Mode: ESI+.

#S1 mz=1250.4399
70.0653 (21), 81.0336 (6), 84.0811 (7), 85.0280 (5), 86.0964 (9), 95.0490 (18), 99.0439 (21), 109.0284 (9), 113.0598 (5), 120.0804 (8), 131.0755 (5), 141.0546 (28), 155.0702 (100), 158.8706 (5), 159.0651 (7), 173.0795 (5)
Low-mass fragments fit 159.0651 C7H11O4+, 155.0702 C8H11O3+, 141.0546 C7H9O3+, 120.0804 C8H10N+, 113.0598 C6H9O2+, 109.0284 C6H5O2+, 99.0439 C5H7O2+, 95.0490 C6H7O+, 86.0964 C5H12N+, 85.0280 C4H5O2+, 84.0811 C5H10N+, 81.0336 C5H5O+, 70.0653 C4H8N+. Possible markers: 70.0653 (proline immonium). tR 296 s.

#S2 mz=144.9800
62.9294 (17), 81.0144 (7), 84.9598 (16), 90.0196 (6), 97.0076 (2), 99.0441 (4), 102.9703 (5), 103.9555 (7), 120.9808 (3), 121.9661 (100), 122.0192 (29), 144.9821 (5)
Reads as inorganic or metal-containing ion. Estimated probability 0.80. tR 333 s.

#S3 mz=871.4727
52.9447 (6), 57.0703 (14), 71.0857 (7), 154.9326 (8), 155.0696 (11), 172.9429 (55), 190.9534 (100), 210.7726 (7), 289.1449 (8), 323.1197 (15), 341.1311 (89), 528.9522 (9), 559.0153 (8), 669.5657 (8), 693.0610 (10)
Low-mass fragments fit 71.0857 C5H11+, 57.0703 C4H9+. tR 346 s.

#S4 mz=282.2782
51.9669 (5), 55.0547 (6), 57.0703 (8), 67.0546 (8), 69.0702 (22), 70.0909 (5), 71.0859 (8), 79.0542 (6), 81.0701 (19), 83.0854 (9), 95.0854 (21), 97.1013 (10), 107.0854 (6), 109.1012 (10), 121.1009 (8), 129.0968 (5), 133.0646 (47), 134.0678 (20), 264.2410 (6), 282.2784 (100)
Tentative composition C18H36NO+. Estimated probability 0.89. tR 347 s.
Fragment ions: 282.2784 = C18H36NO+ (precursor) | 121.1009 = C9H13+ | 109.1012 = C8H13+ | 107.0854 = C8H11+ | 97.1013 = C7H13+ | 95.0854 = C7H11+ | 83.0854 = C6H11+ | 81.0701 = C6H9+ | 79.0542 = C6H7+ | 71.0859 = C5H11+ | 69.0702 = C5H9+ | 67.0546 = C5H7+ | 57.0703 = C4H9+ | 55.0547 = C4H7+

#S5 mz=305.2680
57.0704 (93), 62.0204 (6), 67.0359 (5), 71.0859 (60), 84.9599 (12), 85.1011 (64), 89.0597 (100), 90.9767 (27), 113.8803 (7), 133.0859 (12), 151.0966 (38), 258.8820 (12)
[M+H]+ of C17H36O4; a weak lead is 2-[2-(2-undecoxyethoxy)ethoxy]ethanol, CCCCCCCCCCCOCCOCCOCCO or something close to it. Class: Organooxygen compounds. Estimated probability 0.69. tR 377 s.
Ranked candidates for C17H36O4 [M+H]+: 2-[2-(2-undecoxyethoxy)ethoxy]ethanol, CCCCCCCCCCCOCCOCCOCCO 0.69 | 2-[2-[2-(2-methyldecoxy)ethoxy]ethoxy]ethanol, CCCCCCCCC(C)COCCOCCOCCO 0.04 | other 0.27
Fragment ions: 151.0966 = C6H15O4+ | 85.1011 = C6H13+ | 71.0859 = C5H11+ | 57.0704 = C4H9+

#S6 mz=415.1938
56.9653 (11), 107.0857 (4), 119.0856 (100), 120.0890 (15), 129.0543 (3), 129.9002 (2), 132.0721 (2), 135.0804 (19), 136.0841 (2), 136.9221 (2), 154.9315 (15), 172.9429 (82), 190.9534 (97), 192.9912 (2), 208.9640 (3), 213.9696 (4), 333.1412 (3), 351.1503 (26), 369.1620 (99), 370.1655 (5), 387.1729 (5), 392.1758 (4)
Low-mass fragments fit 135.0804 C9H11O+, 119.0856 C9H11+. tR 389 s.

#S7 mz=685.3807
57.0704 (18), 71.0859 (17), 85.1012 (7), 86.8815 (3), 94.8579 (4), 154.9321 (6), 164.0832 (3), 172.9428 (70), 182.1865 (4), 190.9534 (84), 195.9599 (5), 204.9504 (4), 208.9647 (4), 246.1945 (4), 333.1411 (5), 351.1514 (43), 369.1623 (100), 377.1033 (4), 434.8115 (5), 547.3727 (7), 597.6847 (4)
Composition C30H62NaO13S+; not identified further. This ion alone may not settle the call. Some main peaks are unassigned, so the spectrum may be mixed. tR 392 s.

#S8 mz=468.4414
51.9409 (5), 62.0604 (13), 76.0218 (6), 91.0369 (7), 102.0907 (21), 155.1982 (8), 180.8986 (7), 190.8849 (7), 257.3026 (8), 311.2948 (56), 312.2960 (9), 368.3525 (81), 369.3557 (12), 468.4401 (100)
[M+H]+ of C29H57NO3; a weak lead is CCCCCCCCCCCCCCCCCC(=O)OCCN1C(C)(C)CC(O)CC1(C)C or something close to it. Estimated probability 0.67. tR 439 s.
Ranked candidates for C29H57NO3 [M+H]+: CCCCCCCCCCCCCCCCCC(=O)OCCN1C(C)(C)CC(O)CC1(C)C 0.67 | other 0.33
Fragment ions: 468.4401 = C29H58NO3+ (precursor) | 368.3525 = C23H46NO2+ | 311.2948 = C20H39O2+ | 102.0907 = C5H12NO+ | 62.0604 = C2H8NO+

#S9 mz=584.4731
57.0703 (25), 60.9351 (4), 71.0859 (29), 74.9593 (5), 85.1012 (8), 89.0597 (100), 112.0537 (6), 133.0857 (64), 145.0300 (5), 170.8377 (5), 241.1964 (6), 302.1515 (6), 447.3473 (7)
[M+NH4]+ of C30H62O9; a weak lead is CCCCCCCCCCCCCCOCCOCCOCCOCCOCCOCCOCCOCCO or something close to it. Class: Organooxygen compounds. Estimated probability 0.58. tR 459 s.
Ranked candidates for C30H62O9 [M+NH4]+: CCCCCCCCCCCCCCOCCOCCOCCOCCOCCOCCOCCOCCO 0.58 | other 0.42
Fragment ions: 133.0857 = C6H13O3+ | 89.0597 = C4H9O2+ | 85.1012 = C6H13+ | 71.0859 = C5H11+ | 57.0703 = C4H9+

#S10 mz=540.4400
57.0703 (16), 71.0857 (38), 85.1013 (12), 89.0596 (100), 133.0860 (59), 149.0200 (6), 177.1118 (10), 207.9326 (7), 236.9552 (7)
Low-mass fragments fit 133.0860 C6H13O3+, 89.0596 C4H9O2+, 85.1013 C6H13+, 71.0857 C5H11+, 57.0703 C4H9+. Possible markers: 133.0860 (polyethylene glycol unit), 89.0596 (polyethylene glycol unit). tR 460 s.

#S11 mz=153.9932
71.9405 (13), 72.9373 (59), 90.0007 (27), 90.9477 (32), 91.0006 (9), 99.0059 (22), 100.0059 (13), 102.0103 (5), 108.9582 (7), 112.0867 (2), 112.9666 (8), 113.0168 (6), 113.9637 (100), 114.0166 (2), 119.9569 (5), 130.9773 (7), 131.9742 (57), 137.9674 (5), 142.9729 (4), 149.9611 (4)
Reads as inorganic or metal-containing ion. Estimated probability 0.80. tR 471 s.

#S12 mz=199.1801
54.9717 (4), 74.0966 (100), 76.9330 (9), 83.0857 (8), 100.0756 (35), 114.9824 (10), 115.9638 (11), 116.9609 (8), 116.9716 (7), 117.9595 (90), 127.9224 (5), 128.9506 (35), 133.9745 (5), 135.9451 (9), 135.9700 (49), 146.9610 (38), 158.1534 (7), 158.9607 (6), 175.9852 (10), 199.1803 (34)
C11H23N2O+; most likely C11H22N2O as [M+H]+. No structure assigned. Some main peaks are unassigned, so the spectrum may be mixed. tR 486 s.

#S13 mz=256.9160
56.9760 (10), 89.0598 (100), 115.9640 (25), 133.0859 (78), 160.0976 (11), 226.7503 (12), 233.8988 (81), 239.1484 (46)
Unknown. tR 497 s.

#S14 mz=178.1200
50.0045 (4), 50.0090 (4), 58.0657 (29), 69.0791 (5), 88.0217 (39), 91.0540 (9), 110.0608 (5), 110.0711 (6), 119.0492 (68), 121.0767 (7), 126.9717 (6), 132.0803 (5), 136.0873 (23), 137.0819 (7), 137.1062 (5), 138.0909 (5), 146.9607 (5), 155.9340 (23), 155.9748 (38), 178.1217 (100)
C11H16NO+; most likely C11H15NO as [M+H]+. No structure assigned. Estimated probability 0.87. tR 525 s.
Fragment ions: 178.1217 = C11H16NO+ (precursor) | 136.0873 = C9H12O+• | 132.0803 = C9H10N+ (C2H6O lost) | 119.0492 = C8H7O+ (C3H9N lost) | 110.0608 = C6H8NO+ (C5H8 lost) | 91.0540 = C7H7+ (C4H9NO lost) | 58.0657 = C3H8N+

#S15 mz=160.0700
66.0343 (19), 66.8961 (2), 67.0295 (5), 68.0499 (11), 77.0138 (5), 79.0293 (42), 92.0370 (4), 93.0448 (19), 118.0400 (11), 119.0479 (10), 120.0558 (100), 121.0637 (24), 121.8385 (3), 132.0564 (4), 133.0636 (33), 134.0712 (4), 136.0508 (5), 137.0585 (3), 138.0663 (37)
Low-mass fragments fit 93.0448 C5H5N2+. tR 687 s.

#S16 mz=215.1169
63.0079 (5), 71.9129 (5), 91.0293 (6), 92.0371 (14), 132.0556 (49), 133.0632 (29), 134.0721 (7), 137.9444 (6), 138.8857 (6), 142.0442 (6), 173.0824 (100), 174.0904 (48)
Low-mass fragments fit 173.0824 C9H9N4+, 91.0293 C5H3N2+. tR 695 s.

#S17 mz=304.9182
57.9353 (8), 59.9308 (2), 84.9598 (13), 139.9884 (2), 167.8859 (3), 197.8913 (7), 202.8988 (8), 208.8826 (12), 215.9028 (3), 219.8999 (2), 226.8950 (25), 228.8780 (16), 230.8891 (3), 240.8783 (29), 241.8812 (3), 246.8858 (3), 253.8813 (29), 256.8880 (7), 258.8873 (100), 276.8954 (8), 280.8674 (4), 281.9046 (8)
Reads as inorganic or metal-containing ion. Estimated probability 0.80. tR 714 s.

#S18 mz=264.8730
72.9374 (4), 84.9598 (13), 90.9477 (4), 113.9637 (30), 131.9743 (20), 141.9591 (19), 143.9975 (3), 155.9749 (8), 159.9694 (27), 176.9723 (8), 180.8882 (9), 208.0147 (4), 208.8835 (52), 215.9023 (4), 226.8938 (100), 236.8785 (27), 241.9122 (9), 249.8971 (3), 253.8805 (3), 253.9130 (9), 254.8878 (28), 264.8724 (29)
Reads as inorganic or metal-containing ion. Estimated probability 0.80. tR 728 s.

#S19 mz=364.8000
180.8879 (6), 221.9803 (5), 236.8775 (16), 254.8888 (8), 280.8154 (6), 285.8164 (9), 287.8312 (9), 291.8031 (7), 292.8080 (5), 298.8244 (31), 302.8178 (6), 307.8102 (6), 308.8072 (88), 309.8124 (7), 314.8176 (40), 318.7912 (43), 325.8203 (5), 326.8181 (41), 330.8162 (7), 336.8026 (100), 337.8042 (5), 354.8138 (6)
Reads as inorganic or metal-containing ion. Estimated probability 0.80. tR 730 s.

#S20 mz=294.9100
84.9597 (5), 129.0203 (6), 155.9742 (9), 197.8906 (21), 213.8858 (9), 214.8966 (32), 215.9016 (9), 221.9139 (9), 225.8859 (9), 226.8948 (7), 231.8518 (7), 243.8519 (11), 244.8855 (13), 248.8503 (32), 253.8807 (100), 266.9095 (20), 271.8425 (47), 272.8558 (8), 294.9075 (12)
Reads as inorganic or metal-containing ion. Estimated probability 0.80. tR 743 s.

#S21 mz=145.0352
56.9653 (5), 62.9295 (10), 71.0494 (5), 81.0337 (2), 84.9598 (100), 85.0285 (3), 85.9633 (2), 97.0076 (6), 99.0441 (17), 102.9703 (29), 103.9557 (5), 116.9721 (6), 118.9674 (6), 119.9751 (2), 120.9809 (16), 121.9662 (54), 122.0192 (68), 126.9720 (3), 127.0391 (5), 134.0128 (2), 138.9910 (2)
Low-mass fragments fit 99.0441 C5H7O2+. tR 749 s.

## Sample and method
Source: Homo sapiens
Acquired on: Q Exactive
Preparation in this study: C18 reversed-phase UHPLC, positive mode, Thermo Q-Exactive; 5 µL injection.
Sample metadata: time: waking; method: C18 reversed-phase, positive mode, Q Exactive
Project: SEED - - part 1 Jan 2018
